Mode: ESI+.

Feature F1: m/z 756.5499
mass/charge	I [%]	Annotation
86.098	3
146.983	13
184.075	100	C5H15NO4P+
185.077	2
551.504	6
552.507	2
573.488	7
697.478	8
698.479	3
756.553	11
-> C42H79NO8P+; most likely C42H78NO8P as [M+H]+. No structure assigned. This scan alone may not settle the call. RT = 9.2 min

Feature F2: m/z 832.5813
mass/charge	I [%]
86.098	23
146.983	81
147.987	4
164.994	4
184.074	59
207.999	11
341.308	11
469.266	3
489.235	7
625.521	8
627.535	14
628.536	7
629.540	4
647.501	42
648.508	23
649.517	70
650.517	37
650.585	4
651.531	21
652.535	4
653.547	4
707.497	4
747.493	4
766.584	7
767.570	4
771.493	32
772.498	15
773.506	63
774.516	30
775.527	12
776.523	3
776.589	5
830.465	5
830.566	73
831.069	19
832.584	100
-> Tentative composition C48H83NO8P+. This scan alone may not settle the call. RT = 9.4 min

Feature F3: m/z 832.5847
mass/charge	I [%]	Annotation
86.098	8	C5H12N+
125.002	2
146.983	36	C2H5NaO4P+
164.995	3
184.075	100
185.080	6
207.999	13
341.306	3
627.533	9
628.534	5
629.547	3
645.490	3
646.487	4
647.502	4
649.515	41
650.519	17
650.573	4
651.534	14
652.531	4
652.601	4
707.504	3
766.575	4
770.480	3
771.501	4
773.432	2
773.510	34	C43H75NaO8P+ loss of C3H9N
774.515	16
775.519	8
776.522	3
776.589	4
829.551	4
830.557	11
831.052	6
832.584	46	C46H84NNaO8P+ (precursor)
-> Tentative composition C46H84NNaO8P+. Class: Glycerophospholipids. RT = 9.0 min

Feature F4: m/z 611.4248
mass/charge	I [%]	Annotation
184.073	3
281.297	3	C18H37N2+
282.281	11	C18H36NO+
283.266	3	C18H35O2+
299.305	9	C18H39N2O+
300.311	2
309.329	4	C20H41N2+
310.310	8
311.314	4
327.337	4	C20H43N2O+
565.570	8
566.573	5
611.426	100	C33H60N2O6P+ (precursor)
-> Tentatively the lipid SM 28:5;O2 (C33H59N2O6P, [M+H]+). This scan alone may not settle the call. RT = 9.7 min

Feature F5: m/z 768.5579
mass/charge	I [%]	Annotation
86.098	3
133.104	3
146.983	18
184.075	100	C5H15NO4P+
185.077	5
203.180	3
226.952	4
267.269	3
330.279	2
341.307	14	C21H41O3+
342.308	3
561.525	9
562.525	4
563.534	2
583.508	3
627.535	46
628.538	23
629.539	5
707.501	25	C41H72O7P+ loss of C2H7NO
708.506	9
709.509	6
710.520	3
723.489	3
756.547	4
766.171	8
766.507	11
766.572	19
766.844	6
-> Tentative composition C43H79NO8P+. This scan alone may not settle the call. RT = 9.6 min

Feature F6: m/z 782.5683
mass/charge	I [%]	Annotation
86.097	9	C5H12N+
146.983	92	C2H5NaO4P+
164.993	8	C2H7NaO5P+
184.075	100
185.078	4
239.238	3
441.245	2
467.250	3
575.506	12
576.510	5
577.519	21
578.523	10
579.531	3
597.486	24
598.491	11
599.501	37
600.505	17
601.509	3
721.478	25
722.481	11
723.493	44
724.497	20
725.498	4
780.552	38
782.566	79	C42H82NNaO8P+ (precursor)
-> Tentative composition C42H82NNaO8P+. RT = 9.6 min

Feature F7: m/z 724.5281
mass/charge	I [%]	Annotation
81.073	9
95.085	18
119.085	13
120.965	11
121.104	13	C9H13+
133.104	10	C10H13+
135.118	14	C10H15+
146.983	13	C2H5NaO4P+
164.010	30	C2H8NNaO4P+
184.074	36
203.181	14
269.230	9	C20H29+
279.270	39
280.269	9	C18H34NO+
337.276	89
338.275	9	C20H36NO3+
339.290	54
361.274	100
362.276	33
364.267	17
392.297	14
523.470	11
542.489	16
544.508	9
583.508	15
585.525	31
586.529	9
587.542	9
666.483	15	C36H70NNaO6P+ loss of C3H6O
668.499	13	C36H72NNaO6P+ loss of C3H4O
679.474	17	C37H69NaO7P+ loss of C2H7N
680.472	12	C36H68NNaO7P+ loss of C3H8
681.490	14	C37H71NaO7P+ loss of C2H5N
722.511	14
722.811	11
724.519	11
-> Tentative composition C39H76NNaO7P+. RT = 9.1 min

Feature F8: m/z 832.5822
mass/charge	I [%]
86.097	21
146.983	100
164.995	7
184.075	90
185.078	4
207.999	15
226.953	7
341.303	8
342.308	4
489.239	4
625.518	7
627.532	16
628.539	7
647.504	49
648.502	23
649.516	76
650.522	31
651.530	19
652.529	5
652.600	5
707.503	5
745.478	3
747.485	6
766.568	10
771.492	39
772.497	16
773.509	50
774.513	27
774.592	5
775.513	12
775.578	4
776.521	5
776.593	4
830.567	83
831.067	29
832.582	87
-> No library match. No confident formula. Mass differences fit C3H9N to 773.509. Small ions: 86.097 C5H12N+. RT = 9.5 min

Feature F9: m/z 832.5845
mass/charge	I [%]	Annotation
86.098	6	C5H12N+
146.983	33
164.995	3
184.075	100	C5H15NO4P+
185.077	5
207.999	14
341.306	6	C21H41O3+
627.536	10
628.538	3
629.543	2
645.492	3
646.491	3
647.501	4
649.518	34
650.518	16
651.531	13
652.542	4
653.550	2
707.492	2
745.477	2
747.498	3
766.572	6
767.560	2
770.484	2
771.494	4
773.426	2
773.509	27
774.511	12
775.518	7
776.520	2
776.578	3
829.555	5
830.551	15
831.055	12
832.584	45
-> Likely the lipid PC 40:7 (C48H82NO8P, [M+H]+). This scan alone may not settle the call. RT = 9.0 min

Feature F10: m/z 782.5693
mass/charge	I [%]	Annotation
86.098	3
146.983	12	C2H5NaO4P+
184.075	100
185.078	6
577.519	4
599.502	5
723.494	6	C39H73NaO8P+ loss of C3H9N
724.496	3
779.534	2
782.568	16	C42H82NNaO8P+ (precursor)
-> Tentative composition C42H82NNaO8P+. RT = 9.3 min

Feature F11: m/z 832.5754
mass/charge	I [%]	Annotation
86.098	20	C5H12N+
125.002	6
146.982	65	C2H5NaO4P+
164.995	6
184.076	100
207.999	21
226.951	6
265.968	7
341.308	13	C21H41O3+
352.898	6
489.236	8
526.337	6
625.520	7
627.540	14
628.535	10
647.500	30
648.497	11
649.516	65
650.531	25
651.529	25
652.598	8
707.498	7
745.472	14
747.493	8	C41H73NaO8P+ loss of C5H11N
748.506	5
766.577	7
771.496	20
773.513	55	C43H75NaO8P+ loss of C3H9N
774.517	20
775.518	10
776.589	9
829.541	12
829.881	28
830.206	10
830.561	26
832.582	94
-> Tentative composition C46H84NNaO8P+. RT = 9.7 min

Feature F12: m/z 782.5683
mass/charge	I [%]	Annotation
86.098	2
146.983	12	C2H5NaO4P+
184.075	100
185.078	6
577.521	3
599.503	7
600.503	3
723.493	7	C39H73NaO8P+ loss of C3H9N
724.497	3
782.568	19	C42H82NNaO8P+ (precursor)
-> Tentative composition C42H82NNaO8P+. RT = 9.3 min

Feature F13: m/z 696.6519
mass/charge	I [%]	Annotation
311.296	100	C20H39O2+
312.300	20
313.304	2
696.652	26	C43H86NO5+ (precursor)
-> Tentative composition C43H86NO5+. RT = 9.4 min.
Chance of each structure for C43H86NO5 [M]+: 2-hydroxyethyl-methyl-bis(2-octadecanoyloxyethyl)azanium, CCCCCCCCCCCCCCCCCC(=O)OCC[N+](C)(CCO)CCOC(=O)CCCCCCCCCCCCCCCCC (0.48); none of these (0.52)

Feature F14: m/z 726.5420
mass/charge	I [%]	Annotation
83.086	8	C6H11+
95.087	15	C7H11+
97.066	9	C6H9O+
107.086	6	C8H11+
109.103	10	C8H13+
121.103	9	C9H13+
133.106	7
146.983	33
164.010	15
175.148	7
184.076	45
294.313	7
337.274	100	C21H37O3+
338.280	29
339.292	48	C21H39O3+
340.290	11	C20H38NO3+
361.274	33
362.276	11
390.271	12	C23H36NO4+
392.298	12
523.474	15
542.492	9
545.452	12
585.520	18
586.535	11	C35H73NO3P+
587.540	9
664.465	10
666.488	8	C38H69NO6P+ loss of C3H8O
668.500	9
669.446	21
680.478	7
681.485	7
682.498	8
723.505	14
724.524	12
726.532	8
-> Tentative composition C41H77NO7P+. RT = 9.3 min

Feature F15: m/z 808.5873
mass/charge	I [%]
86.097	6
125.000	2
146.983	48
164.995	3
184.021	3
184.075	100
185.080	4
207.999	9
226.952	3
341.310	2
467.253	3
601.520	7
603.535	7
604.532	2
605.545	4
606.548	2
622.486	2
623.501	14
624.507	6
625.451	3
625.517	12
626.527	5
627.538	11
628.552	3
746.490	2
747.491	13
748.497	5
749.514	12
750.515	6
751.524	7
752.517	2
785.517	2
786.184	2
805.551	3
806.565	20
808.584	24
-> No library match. No confident formula. Mass differences fit C3H9N to 749.514. Small ions: 86.097 C5H12N+. RT = 9.8 min

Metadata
Organism or sample type: Mus musculus
Mass spectrometer: impact
Preparation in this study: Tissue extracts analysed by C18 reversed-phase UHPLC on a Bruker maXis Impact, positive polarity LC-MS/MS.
Run details: material: vagina; method: C18 RP-UHPLC positive maXis Impact; treatment: Trichomonas colonization
